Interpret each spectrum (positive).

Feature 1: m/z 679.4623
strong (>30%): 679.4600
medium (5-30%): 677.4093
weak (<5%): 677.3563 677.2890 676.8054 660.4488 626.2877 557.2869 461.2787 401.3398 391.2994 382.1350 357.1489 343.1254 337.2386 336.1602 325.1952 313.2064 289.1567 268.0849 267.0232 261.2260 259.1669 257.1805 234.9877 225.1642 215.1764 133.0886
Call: Best ion formula, uncertain: C33H68NaO12+. Another ion of the same compound would help confirm this. tR 316 s.

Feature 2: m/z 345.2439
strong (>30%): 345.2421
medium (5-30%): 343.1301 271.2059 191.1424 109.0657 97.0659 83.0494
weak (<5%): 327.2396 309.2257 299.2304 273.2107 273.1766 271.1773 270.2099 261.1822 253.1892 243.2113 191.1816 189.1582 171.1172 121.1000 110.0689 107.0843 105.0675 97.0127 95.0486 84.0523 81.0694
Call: Composition C22H33O3+; not identified further. tR 316 s.

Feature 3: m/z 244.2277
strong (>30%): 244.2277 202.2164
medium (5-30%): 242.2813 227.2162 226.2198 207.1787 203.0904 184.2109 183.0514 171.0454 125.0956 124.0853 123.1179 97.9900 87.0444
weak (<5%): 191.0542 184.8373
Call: C14H30NO2+; most likely C14H29NO2 as [M+H]+. No structure assigned. This scan alone may not settle the call. tR 317 s.
Possible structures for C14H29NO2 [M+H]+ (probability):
- N-lauroylethanolamine, CCCCCCCCCCCC(=O)NCCO, p=0.31
- none of these, p=0.69
Peak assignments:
- 87.0444 = C4H7O2+
- 125.0956 = C8H13O+
- 202.2164 = C12H28NO+
- 244.2277 = precursor

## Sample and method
Source: Homo sapiens
Mass spectrometer: maXis
Study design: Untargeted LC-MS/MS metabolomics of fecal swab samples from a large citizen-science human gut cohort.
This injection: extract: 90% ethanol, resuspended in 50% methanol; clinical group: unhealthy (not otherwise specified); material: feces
Project: AmericanGut3K dataset
